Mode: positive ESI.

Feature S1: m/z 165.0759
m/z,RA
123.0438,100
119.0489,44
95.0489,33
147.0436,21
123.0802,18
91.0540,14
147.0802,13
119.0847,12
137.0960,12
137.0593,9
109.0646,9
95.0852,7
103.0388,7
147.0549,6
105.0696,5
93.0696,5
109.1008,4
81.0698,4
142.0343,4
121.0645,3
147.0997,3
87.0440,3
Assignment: Small ions: 119.0847 C9H11+, 103.0388 C4H7O3+, 95.0852 C7H11+. It comes off at 0.4 min.

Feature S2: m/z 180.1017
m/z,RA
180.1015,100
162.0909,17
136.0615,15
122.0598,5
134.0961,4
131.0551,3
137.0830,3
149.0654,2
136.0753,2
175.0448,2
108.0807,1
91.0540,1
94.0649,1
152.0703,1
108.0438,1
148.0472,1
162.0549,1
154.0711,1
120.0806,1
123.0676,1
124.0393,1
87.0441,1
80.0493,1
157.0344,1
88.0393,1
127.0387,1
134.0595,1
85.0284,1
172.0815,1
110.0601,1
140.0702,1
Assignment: Ion C10H14NO2+, likely [M+H]+ of C10H13NO2; structure open. It comes off at 0.5 min.
Peak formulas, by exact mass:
- m/z 180.1015 C10H14NO2+ precursor
- m/z 162.0909 C10H12NO+ (loss of H2O)
- m/z 152.0703 C8H10NO2+ (loss of C2H4)
- m/z 137.0830 C8H11NO+•
- m/z 136.0753 C8H10NO+ (loss of C2H4O)
- m/z 134.0961 C9H12N+ (loss of CH2O2)
- m/z 124.0393 C6H6NO2+ (loss of C4H8)
- m/z 122.0598 C7H8NO+ (loss of C3H6O)
- m/z 120.0806 C8H10N+ (loss of C2H4O2)
- m/z 108.0807 C7H10N+ (loss of C3H4O2)
- m/z 108.0438 C6H6NO+ (loss of C4H8O)
- m/z 94.0649 C6H8N+ (loss of C4H6O2)
- m/z 91.0540 C7H7+ (loss of C3H7NO2)
- m/z 87.0441 C4H7O2+ (loss of C6H7N)
- m/z 80.0493 C5H6N+
Candidates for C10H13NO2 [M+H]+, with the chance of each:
- 6% Maltoxazine, O=C1CCC2=C1N1CCCC1OC2
- 4% CC(O)=C1CC(=O)C2=C1CCCN2
- 90% none of these

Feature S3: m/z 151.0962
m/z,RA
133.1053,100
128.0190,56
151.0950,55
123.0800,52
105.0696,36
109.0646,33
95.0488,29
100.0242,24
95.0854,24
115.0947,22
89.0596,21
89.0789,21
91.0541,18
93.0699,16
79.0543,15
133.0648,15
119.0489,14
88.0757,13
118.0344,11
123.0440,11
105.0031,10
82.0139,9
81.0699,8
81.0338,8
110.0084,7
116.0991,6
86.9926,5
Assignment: Best ion formula, uncertain: C6H15O4+. It comes off at 0.4 min.

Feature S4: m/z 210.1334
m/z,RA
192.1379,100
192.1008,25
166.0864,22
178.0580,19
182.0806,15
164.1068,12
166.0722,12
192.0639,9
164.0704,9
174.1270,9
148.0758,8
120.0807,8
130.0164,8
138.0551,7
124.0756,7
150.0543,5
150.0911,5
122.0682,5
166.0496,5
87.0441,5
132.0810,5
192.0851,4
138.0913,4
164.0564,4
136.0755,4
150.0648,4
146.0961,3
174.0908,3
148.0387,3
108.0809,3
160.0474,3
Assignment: Ion formula C8H20NO5+; adduct and structure open. Another ion of the same compound would help confirm this. It comes off at 0.4 min.

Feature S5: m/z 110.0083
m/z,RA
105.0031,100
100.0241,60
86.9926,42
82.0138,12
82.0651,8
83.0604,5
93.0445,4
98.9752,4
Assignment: Probably not a sample metabolite as such: magnesium adduct ion, MgC3H4NO2+. It comes off at 0.4 min.

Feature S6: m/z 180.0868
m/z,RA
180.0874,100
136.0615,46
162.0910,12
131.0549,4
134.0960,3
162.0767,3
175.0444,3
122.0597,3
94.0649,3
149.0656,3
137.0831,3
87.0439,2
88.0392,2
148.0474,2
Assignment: Best ion formula, uncertain: C7H10N5O+. It comes off at 0.4 min.
Peak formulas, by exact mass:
- m/z 180.0874 C7H10N5O+ precursor
- m/z 162.0767 C7H8N5+ (loss of H2O)
- m/z 136.0615 C5H6N5+ (loss of C2H4O)
Candidates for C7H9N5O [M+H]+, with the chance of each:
- 29% 2-(6-aminopurin-9-yl)ethanol, Nc1ncnc2c1ncn2CCO
- 11% 2-(6-imino-7H-purin-1-yl)ethanol, N=c1c2[nH]cnc2ncn1CCO
- 60% none of these

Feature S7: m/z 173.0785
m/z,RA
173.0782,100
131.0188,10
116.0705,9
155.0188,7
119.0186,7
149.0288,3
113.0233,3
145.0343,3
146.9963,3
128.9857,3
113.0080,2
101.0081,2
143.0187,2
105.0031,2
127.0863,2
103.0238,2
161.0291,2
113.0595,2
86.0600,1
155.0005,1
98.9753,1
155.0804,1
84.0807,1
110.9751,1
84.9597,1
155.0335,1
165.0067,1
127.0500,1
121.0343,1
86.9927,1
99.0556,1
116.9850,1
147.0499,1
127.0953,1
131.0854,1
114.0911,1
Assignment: Small ions: 127.0863 C6H11N2O+, 127.0500 C5H7N2O2+, 116.0705 C5H10NO2+, 113.0233 C5H5O3+, 99.0556 C4H7N2O+. It comes off at 0.4 min.

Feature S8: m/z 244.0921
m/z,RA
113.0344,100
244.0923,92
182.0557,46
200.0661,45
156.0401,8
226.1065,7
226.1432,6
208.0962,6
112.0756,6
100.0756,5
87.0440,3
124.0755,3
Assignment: Best ion formula, uncertain: C9H14N3O5+. A better scan would help confirm this. It comes off at 0.5 min.
Peak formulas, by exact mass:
- m/z 244.0923 C9H14N3O5+ precursor
- m/z 200.0661 C7H10N3O4+ (loss of C2H4O)
- m/z 182.0557 C7H8N3O3+ (loss of C2H6O2)
- m/z 156.0401 C5H6N3O3+ (loss of C4H8O2)
- m/z 113.0344 C4H5N2O2+
- m/z 112.0756 C6H10NO+
- m/z 100.0756 C5H10NO+

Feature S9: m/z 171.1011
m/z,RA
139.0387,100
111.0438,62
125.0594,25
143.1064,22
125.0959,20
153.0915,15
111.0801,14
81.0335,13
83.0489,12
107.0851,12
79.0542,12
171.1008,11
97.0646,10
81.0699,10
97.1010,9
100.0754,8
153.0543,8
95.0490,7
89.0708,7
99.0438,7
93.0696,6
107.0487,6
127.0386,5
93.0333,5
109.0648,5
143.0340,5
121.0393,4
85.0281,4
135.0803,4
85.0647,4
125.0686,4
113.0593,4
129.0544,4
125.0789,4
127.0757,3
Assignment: Ion C9H15O3+, likely [M+H]+ of C9H14O3; structure open. It comes off at 0.5 min.
Peak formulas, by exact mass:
- m/z 171.1008 C9H15O3+ precursor
- m/z 153.0915 C9H13O2+ (loss of H2O)
- m/z 143.1064 C8H15O2+ (loss of CO)
- m/z 135.0803 C9H11O+ (loss of 2 H2O)
- m/z 127.0386 C6H7O3+ (loss of C3H8)
- m/z 125.0959 C8H13O+ (loss of CH2O2)
- m/z 125.0594 C7H9O2+ (loss of C2H6O)
- m/z 111.0801 C7H11O+ (loss of C2H4O2)
- m/z 111.0438 C6H7O2+ (loss of C3H8O)
- m/z 109.0648 C7H9O+ (loss of C2H6O2)
- m/z 107.0851 C8H11+ (loss of CH2O2 + H2O)
- m/z 107.0487 C7H7O+ (loss of C2H8O2)
- m/z 99.0438 C5H7O2+ (loss of C4H8O)
- m/z 97.1010 C7H13+ (loss of C2H2O3)
- m/z 97.0646 C6H9O+ (loss of C3H6O2)
- m/z 95.0490 C6H7O+ (loss of C3H8O2)
- m/z 93.0696 C7H9+ (loss of C2H6O3)
- m/z 93.0333 C6H5O+ (loss of C3H10O2)
- m/z 85.0281 C4H5O2+ (loss of C5H10O)
- m/z 83.0489 C5H7O+ (loss of C4H8O2)
- m/z 81.0699 C6H9+ (loss of C3H6O3)
- m/z 81.0335 C5H5O+ (loss of C4H10O2)
- m/z 79.0542 C6H7+ (loss of C3H8O3)

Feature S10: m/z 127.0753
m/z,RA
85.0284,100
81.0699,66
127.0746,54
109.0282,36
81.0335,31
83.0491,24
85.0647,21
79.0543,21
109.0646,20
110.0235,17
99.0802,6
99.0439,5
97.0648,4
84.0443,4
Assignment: Ion C7H11O2+, likely [M+H]+ of C7H10O2; structure open. It comes off at 0.5 min.
Peak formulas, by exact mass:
- m/z 127.0746 C7H11O2+ precursor
- m/z 109.0646 C7H9O+ (loss of H2O)
- m/z 99.0802 C6H11O+ (loss of CO)
- m/z 99.0439 C5H7O2+ (loss of C2H4)
- m/z 85.0647 C5H9O+ (loss of C2H2O)
- m/z 85.0284 C4H5O2+ (loss of C3H6)
- m/z 83.0491 C5H7O+ (loss of C2H4O)
- m/z 81.0699 C6H9+ (loss of CH2O2)
- m/z 81.0335 C5H5O+ (loss of C2H6O)
- m/z 79.0543 C6H7+ (loss of CH4O2)
Candidates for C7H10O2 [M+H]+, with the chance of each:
- 9% 2-oxohept-3-enal, CCCC=CC(=O)C=O
- 6% 5-propylfuran-3-one, CCCC1=CC(=O)CO1
- 4% 2-propylbut-2-enedial, CCCC(C=O)=CC=O
- 4% 4-oxohept-2-enal, CCCC(=O)C=CC=O
- 77% none of these

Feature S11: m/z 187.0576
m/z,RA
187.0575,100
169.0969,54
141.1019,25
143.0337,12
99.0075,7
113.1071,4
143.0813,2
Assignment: Best ion formula, uncertain: C6H12NaO5+. Another ion of the same compound would help confirm this. It comes off at 0.5 min.

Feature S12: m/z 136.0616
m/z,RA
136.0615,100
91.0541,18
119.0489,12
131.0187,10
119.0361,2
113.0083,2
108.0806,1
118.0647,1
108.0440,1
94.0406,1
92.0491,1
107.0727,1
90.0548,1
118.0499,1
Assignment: Ion formula C5H6N5+; adduct and structure open. It comes off at 0.4 min.

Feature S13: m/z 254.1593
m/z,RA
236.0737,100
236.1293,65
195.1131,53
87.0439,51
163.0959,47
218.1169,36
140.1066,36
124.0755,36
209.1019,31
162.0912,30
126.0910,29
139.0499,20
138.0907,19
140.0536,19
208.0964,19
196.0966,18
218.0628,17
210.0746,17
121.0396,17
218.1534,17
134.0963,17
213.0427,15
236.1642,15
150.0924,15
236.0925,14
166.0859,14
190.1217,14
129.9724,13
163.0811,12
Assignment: Best ion formula, uncertain: C10H24NO6+. Another ion of the same compound would help confirm this. It comes off at 0.5 min.

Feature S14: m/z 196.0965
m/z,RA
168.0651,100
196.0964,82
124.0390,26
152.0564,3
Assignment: Ion C10H14NO3+, likely [M]+ of C10H14NO3; structure open. It comes off at 0.4 min.
Peak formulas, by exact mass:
- m/z 196.0964 C10H14NO3+ precursor
- m/z 168.0651 C8H10NO3+ (loss of C2H4)
- m/z 124.0390 C6H6NO2+ (loss of C4H8O)
Candidates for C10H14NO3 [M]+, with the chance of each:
- 17% CCOC(=O)c1ccc[n+](CCO)c1 (in silico)
- 4% CCOC(=O)c1cc[n+](CCO)cc1 (in silico)
- 79% none of these

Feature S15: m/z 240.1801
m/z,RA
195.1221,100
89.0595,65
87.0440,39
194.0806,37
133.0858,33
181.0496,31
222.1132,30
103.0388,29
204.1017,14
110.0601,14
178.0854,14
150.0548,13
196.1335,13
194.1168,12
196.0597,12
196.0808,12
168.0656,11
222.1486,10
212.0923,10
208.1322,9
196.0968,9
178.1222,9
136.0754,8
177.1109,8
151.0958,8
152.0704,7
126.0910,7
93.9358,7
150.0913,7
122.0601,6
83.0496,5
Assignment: Best ion formula, uncertain: C10H26NO5+. It comes off at 0.5 min.
Peak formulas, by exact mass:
- m/z 195.1221 C8H19O5+ (loss of C2H7N)
- m/z 177.1109 C8H17O4+ (loss of C2H9NO)
- m/z 151.0958 C6H15O4+ (loss of C4H11NO)
- m/z 103.0388 C4H7O3+
- m/z 89.0595 C4H9O2+
- m/z 87.0440 C4H7O2+
- m/z 83.0496 C5H7O+
Candidates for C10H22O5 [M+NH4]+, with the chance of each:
- 27% 3,6,9,12-Tetraoxatetradecan-1-ol, CCOCCOCCOCCOCCO
- 73% none of these

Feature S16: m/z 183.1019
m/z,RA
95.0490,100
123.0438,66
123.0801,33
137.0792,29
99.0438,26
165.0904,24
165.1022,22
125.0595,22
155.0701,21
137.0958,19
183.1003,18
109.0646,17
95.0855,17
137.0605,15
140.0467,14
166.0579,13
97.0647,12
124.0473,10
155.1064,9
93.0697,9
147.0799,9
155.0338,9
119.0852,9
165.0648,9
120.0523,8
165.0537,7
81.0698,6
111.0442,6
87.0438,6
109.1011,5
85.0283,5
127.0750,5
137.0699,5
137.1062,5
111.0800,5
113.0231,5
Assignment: Ion C10H15O3+, likely [M+H]+ of C10H14O3; structure open. It comes off at 0.4 min.
Peak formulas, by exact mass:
- m/z 183.1003 C10H15O3+ precursor
- m/z 165.0904 C10H13O2+ (loss of H2O)
- m/z 155.1064 C9H15O2+ (loss of CO)
- m/z 155.0701 C8H11O3+ (loss of C2H4)
- m/z 147.0799 C10H11O+ (loss of 2 H2O)
- m/z 140.0467 C7H8O3+•
- m/z 137.0958 C9H13O+ (loss of CH2O2)
- m/z 137.0605 C8H9O2+ (loss of C2H6O)
- m/z 127.0750 C7H11O2+ (loss of C3H4O)
- m/z 125.0595 C7H9O2+ (loss of C3H6O)
- m/z 123.0801 C8H11O+ (loss of C2H4O2)
- m/z 123.0438 C7H7O2+ (loss of C3H8O)
- m/z 119.0852 C9H11+ (loss of CH2O2 + H2O)
- m/z 113.0231 C5H5O3+ (loss of C5H10)
- m/z 111.0800 C7H11O+ (loss of C3H4O2)
- m/z 111.0442 C6H7O2+ (loss of C4H8O)
- m/z 109.1011 C8H13+ (loss of C2H2O3)
- m/z 109.0646 C7H9O+ (loss of C3H6O2)
- m/z 99.0438 C5H7O2+ (loss of C5H8O)
- m/z 97.0647 C6H9O+ (loss of C4H6O2)
- m/z 95.0855 C7H11+ (loss of C3H4O3)
- m/z 95.0490 C6H7O+ (loss of C4H8O2)
- m/z 93.0697 C7H9+ (loss of C3H6O3)
- m/z 87.0438 C4H7O2+ (loss of C6H8O)
- m/z 85.0283 C4H5O2+ (loss of C6H10O)
- m/z 81.0698 C6H9+
Candidates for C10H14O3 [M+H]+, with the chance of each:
- 10% Ramulosin, CC1CC2CCCC(O)=C2C(=O)O1
- 5% Xylariolide F, Cc1oc(=O)ccc1CCC(C)O
- 85% none of these

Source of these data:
Species named by the depositors: Homo sapiens
MS platform: Q Exactive
Sample metadata: extract: ethanol; setting: house; material: surface swab
Project: Homechem LCMS data
MassIVE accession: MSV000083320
